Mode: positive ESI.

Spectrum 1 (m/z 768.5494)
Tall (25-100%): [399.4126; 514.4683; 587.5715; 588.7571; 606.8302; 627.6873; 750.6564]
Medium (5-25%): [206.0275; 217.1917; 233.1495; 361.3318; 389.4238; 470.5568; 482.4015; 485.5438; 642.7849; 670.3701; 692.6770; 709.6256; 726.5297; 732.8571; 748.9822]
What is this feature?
Tentative composition C43H79NO8P+. Eluted at 67.3 min.

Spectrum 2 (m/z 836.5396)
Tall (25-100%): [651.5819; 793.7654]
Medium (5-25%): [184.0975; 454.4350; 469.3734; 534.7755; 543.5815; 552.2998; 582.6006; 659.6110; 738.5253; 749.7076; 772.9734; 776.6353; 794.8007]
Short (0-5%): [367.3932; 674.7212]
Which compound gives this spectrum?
Composition C46H79NO10P+; not identified further. A better scan would help confirm this. Eluted at 67.4 min.

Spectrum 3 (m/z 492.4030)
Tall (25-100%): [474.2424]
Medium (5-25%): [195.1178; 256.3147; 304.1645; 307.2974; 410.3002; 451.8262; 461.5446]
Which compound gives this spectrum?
Tentative composition C30H54NO4+. A better scan would help confirm this. Eluted at 67.9 min.

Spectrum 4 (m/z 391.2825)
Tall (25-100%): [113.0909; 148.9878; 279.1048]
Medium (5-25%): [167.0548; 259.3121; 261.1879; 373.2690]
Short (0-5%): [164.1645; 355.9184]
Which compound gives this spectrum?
Tentative composition C24H39O4+. Much of the strong signal is not assigned to this ion. Eluted at 68.2 min.

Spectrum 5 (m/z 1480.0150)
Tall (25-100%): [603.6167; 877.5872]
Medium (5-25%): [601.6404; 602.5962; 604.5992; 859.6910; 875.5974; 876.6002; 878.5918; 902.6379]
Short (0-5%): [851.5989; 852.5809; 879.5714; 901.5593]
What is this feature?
Tentative composition C81H150NaO17P2+. A better scan would help confirm this. Much of the strong signal is not assigned to this ion. Eluted at 68.2 min.

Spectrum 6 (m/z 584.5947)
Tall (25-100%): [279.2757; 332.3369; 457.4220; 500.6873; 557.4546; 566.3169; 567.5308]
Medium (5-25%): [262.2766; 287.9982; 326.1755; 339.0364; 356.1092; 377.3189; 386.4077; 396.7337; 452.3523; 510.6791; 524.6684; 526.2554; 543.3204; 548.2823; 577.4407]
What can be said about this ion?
Tentative composition C37H78NO3+. Another ion of the same compound would help confirm this. Eluted at 68.4 min.

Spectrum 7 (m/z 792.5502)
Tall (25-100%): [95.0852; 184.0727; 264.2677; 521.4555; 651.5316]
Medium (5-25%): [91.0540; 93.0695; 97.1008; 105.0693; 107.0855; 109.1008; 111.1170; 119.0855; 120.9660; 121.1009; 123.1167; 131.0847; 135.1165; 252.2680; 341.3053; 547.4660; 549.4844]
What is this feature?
Composition C45H79NO8P+; not identified further. Likely class: Glycerophospholipids. Eluted at 69.1 min.
Peak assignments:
  549.4844 = C35H65O4+
  521.4555 = C33H61O4+
  341.3053 = C21H41O3+
  264.2677 = C18H34N+
  252.2680 = C17H34N+
  184.0727 = C5H15NO4P+
  135.1165 = C10H15+
  131.0847 = C10H11+
  123.1167 = C9H15+
  121.1009 = C9H13+
  119.0855 = C9H11+
  111.1170 = C8H15+
  109.1008 = C8H13+
  107.0855 = C8H11+
  105.0693 = C8H9+
  97.1008 = C7H13+
  95.0852 = C7H11+
  93.0695 = C7H9+
  91.0540 = C7H7+

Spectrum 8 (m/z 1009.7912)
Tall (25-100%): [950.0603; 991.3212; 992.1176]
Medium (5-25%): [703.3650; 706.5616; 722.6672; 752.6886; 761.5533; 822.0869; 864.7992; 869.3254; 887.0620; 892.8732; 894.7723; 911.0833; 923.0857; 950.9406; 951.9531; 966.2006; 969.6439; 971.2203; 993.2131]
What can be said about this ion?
Tentative composition C65H105N2O6+. Another ion of the same compound would help confirm this. Eluted at 69.1 min.

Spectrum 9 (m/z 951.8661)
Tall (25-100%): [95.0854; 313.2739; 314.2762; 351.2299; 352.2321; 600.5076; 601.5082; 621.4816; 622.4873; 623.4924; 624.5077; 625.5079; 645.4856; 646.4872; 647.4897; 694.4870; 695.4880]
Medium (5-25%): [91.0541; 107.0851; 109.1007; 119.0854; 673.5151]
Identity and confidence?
Fragments with one fitting formula: 119.0854 C9H11+, 109.1007 C8H13+, 107.0851 C8H11+, 95.0854 C7H11+, 91.0541 C7H7+. Eluted at 69.3 min.

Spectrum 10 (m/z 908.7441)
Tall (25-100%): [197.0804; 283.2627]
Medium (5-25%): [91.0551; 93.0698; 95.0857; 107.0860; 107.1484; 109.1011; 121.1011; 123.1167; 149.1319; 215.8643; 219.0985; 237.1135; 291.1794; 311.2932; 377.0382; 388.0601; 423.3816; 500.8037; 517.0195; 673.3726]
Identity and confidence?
Fragments with one fitting formula: 149.1319 C11H17+, 123.1167 C9H15+, 121.1011 C9H13+, 109.1011 C8H13+, 107.0860 C8H11+, 95.0857 C7H11+, 93.0698 C7H9+. Eluted at 69.4 min.

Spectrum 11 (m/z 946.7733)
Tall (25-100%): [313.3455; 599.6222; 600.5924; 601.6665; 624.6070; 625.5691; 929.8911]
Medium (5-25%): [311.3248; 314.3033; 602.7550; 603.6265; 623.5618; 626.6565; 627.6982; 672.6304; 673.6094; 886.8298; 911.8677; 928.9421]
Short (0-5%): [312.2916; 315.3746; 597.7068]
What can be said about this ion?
Tentative composition C61H102NO6+. What was isolated is the M+2 isotope of that ion. Eluted at 69.5 min.

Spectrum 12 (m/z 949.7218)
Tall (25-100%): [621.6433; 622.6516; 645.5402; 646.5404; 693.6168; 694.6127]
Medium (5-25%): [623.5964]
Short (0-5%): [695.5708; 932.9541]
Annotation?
Composition C61H98NaO6+; not identified further. A better scan would help confirm this. Eluted at 69.6 min.

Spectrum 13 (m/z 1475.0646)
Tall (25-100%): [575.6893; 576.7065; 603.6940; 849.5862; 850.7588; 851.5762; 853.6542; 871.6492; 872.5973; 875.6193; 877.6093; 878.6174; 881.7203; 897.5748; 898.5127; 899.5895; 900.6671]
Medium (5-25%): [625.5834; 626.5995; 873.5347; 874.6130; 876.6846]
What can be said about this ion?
Tentative composition C81H154NO17P2+. A better scan would help confirm this. Much of the strong signal is not assigned to this ion. Eluted at 70.0 min.

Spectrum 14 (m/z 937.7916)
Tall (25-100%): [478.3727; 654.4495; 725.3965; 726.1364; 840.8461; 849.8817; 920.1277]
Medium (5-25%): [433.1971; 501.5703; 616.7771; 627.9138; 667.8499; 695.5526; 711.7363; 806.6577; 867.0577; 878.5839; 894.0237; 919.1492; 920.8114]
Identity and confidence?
Tentative composition C59H105N2O6+. Another ion of the same compound would help confirm this. Eluted at 70.3 min.

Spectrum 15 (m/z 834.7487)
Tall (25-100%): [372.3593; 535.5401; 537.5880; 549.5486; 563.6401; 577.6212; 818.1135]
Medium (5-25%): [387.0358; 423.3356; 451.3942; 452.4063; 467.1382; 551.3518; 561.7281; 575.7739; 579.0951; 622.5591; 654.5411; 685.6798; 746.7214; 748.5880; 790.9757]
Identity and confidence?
Composition C52H100NO6+; not identified further. A better scan would help confirm this. Eluted at 70.4 min.

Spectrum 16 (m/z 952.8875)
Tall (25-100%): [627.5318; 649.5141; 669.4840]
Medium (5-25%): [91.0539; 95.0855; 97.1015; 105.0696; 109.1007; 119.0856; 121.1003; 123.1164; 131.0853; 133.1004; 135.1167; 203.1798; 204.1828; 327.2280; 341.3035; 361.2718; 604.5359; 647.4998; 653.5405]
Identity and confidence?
Fragments with one fitting formula: 135.1167 C10H15+, 133.1004 C10H13+, 131.0853 C10H11+, 123.1164 C9H15+, 121.1003 C9H13+, 119.0856 C9H11+, 109.1007 C8H13+, 105.0696 C8H9+, 97.1015 C7H13+, 95.0855 C7H11+, 91.0539 C7H7+. Eluted at 70.7 min.

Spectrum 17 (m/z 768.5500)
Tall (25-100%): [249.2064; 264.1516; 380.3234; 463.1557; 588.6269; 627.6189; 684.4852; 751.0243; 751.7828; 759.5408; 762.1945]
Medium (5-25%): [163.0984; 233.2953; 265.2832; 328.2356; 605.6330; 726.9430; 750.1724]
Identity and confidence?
Tentative composition C43H79NO8P+. Eluted at 70.9 min.

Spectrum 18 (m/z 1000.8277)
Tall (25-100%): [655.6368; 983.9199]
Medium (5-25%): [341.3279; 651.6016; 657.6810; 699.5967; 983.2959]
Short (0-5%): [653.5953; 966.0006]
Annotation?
Tentative composition C65H110NO6+. Eluted at 71.0 min.
Peak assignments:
  699.5967 = C48H77NO2+•
  655.6368 = C45H83O2+

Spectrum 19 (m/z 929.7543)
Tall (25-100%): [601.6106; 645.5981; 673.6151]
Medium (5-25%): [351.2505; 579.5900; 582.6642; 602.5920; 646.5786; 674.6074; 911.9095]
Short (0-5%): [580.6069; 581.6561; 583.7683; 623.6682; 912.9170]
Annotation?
Composition C59H102NaO6+; not identified further. A better scan would help confirm this. Eluted at 71.1 min.

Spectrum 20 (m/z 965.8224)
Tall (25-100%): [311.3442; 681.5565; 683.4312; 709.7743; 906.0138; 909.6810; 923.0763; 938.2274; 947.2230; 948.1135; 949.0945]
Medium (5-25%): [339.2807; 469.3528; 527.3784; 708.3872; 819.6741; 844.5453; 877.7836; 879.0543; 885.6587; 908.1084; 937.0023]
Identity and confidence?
Tentative composition C61H109N2O6+. Another ion of the same compound would help confirm this. Eluted at 71.2 min.

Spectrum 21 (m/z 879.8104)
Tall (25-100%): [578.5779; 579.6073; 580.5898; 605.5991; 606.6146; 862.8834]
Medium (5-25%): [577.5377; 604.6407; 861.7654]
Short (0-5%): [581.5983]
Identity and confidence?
Tentative composition C54H107N2O6+. A better scan would help confirm this. Eluted at 71.4 min.
Peak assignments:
  606.6146 = C40H80NO2+
  605.5991 = C39H77N2O2+
  604.6407 = C41H82NO+
  579.6073 = C39H79O2+

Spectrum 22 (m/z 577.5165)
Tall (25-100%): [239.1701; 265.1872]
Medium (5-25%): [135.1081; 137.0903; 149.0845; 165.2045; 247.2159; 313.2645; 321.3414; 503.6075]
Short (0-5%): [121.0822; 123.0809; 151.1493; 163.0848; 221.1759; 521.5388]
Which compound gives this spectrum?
Composition C37H69O4+; not identified further. A better scan would help confirm this. Eluted at 71.5 min.

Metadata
Source: Mus musculus
Acquired on: LTQ Orbitrap Velos
Time: 4 days
Method: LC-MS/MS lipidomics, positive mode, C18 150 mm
Material: brain cortex
Extract: MPLEx chloroform/methanol, lipid phase
Strain: C57BL/6J
Treatment: West Nile virus E218A mutant
Study: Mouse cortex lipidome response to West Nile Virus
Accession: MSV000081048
